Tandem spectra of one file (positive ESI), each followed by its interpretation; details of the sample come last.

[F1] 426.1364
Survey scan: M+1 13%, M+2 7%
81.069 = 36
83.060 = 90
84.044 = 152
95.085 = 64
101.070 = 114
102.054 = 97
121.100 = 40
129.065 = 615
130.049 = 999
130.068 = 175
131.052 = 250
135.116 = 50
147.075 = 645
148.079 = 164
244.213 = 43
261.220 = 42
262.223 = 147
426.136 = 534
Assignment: Low-mass fragments fit 147.075 C5H11N2O3+, 130.049 C5H8NO3+, 129.065 C5H9N2O2+, 102.054 C4H8NO2+, 101.070 C4H9N2O+, 95.085 C7H11+, 84.044 C4H6NO+, 83.060 C4H7N2+. Often a marker: 84.044 (glutamate or glutamine fragment); isomers are possible. Candidate ion formulas, none certain: C15H28N3O7S2+ (85% of fragment height). tR 1.0 min. Collision energy 27.

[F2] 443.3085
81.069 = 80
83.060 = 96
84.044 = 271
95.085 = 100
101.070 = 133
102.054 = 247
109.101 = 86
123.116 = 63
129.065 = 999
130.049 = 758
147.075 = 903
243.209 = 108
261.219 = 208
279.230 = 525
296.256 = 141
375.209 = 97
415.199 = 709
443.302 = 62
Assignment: Low-mass fragments fit 147.075 C5H11N2O3+, 130.049 C5H8NO3+, 129.065 C5H9N2O2+, 123.116 C9H15+, 109.101 C8H13+, 102.054 C4H8NO2+, 101.070 C4H9N2O+, 95.085 C7H11+, 84.044 C4H6NO+, 83.060 C4H7N2+, 81.069 C6H9+. Often a marker: 84.044 (glutamate or glutamine fragment); isomers are possible. The spectrum may be mixed. tR 1.0 min. Collision energy 27.

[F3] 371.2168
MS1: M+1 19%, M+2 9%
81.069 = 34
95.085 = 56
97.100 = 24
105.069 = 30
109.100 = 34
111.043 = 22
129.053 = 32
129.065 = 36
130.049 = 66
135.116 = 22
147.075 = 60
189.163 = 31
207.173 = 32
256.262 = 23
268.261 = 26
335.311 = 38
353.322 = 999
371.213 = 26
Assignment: Low-mass fragments fit 147.075 C5H11N2O3+, 130.049 C5H8NO3+, 95.085 C7H11+. tR 1.0 min. Collision energy 27.

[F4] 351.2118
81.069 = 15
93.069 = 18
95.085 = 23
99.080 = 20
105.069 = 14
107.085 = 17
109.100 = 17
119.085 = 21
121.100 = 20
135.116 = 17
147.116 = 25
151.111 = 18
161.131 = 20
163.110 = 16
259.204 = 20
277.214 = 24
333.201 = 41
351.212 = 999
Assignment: Low-mass fragments fit 161.131 C12H17+, 151.111 C10H15O+, 147.116 C11H15+, 135.116 C10H15+, 121.100 C9H13+, 119.085 C9H11+, 109.100 C8H13+, 107.085 C8H11+, 105.069 C8H9+, 99.080 C6H11O+, 95.085 C7H11+, 93.069 C7H9+, 81.069 C6H9+. The spectrum may be mixed. tR 1.0 min. Collision energy 27.

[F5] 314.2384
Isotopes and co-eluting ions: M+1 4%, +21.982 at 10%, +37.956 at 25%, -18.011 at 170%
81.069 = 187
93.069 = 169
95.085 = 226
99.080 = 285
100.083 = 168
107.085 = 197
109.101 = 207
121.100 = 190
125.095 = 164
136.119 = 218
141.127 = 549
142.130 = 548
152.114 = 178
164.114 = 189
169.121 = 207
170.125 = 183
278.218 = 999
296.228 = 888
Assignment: Low-mass fragments fit 109.101 C8H13+, 107.085 C8H11+, 99.080 C6H11O+, 95.085 C7H11+, 93.069 C7H9+, 81.069 C6H9+. tR 1.0 min. Collision energy 27.

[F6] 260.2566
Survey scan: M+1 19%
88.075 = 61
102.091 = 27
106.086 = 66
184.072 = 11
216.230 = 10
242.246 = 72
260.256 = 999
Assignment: Ion C15H34NO2+, likely [M+H]+ of C15H33NO2; structure open. Estimated probability 0.77. tR 1.0 min. Collision energy 27.
Candidates, with the chance of each: 0.11 Pentadecanoic acid, CCCCCCCCCCCCCCC(=O)O as [M+NH4]+; 0.08 2-[2-hydroxyethyl(undecyl)amino]ethanol, CCCCCCCCCCCN(CCO)CCO as [M+H]+ (in silico); 0.81 not listed
Peak formulas, by exact mass: 88.075: C4H10NO+; 102.091: C5H12NO+; 106.086: C4H12NO2+; 216.230: C13H30NO+ (loss of C2H4O); 242.246: C15H32NO+ (loss of H2O); 260.256: precursor

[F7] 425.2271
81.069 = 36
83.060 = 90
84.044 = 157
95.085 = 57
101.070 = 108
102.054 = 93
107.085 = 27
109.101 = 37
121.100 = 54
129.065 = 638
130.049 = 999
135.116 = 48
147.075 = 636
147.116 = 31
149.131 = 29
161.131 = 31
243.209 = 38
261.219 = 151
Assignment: Low-mass fragments fit 147.075 C5H11N2O3+, 130.049 C5H8NO3+, 129.065 C5H9N2O2+, 121.100 C9H13+, 102.054 C4H8NO2+, 101.070 C4H9N2O+, 95.085 C7H11+, 84.044 C4H6NO+, 83.060 C4H7N2+. Often a marker: 84.044 (glutamate or glutamine fragment); isomers are possible. Candidate ion formulas, none certain: C21H33N2O7+ (98% of fragment height). The spectrum may be mixed. tR 1.0 min. Collision energy 27.

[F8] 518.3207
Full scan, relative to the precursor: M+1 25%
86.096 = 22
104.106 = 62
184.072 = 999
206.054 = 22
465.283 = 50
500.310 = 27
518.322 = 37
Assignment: Low-mass fragments fit 104.106 C5H14NO+. Candidate ion formulas, none certain: C24H50NNaO7P+ (92% of fragment height); C28H44N3O6+ (82% of fragment height). If right, neutral C24H50NO7P, [M+Na]+. tR 1.0 min. Collision energy 27.

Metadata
Organism or sample type: Helicoverpa armigera
Instrument: Thermo Fusion Tribrid Orbitrap
Medium: artificial diet
Method: positive mode
Material: whole larvae
Treatment: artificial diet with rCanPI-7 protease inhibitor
Time: early response (0.5-6 h)
Sample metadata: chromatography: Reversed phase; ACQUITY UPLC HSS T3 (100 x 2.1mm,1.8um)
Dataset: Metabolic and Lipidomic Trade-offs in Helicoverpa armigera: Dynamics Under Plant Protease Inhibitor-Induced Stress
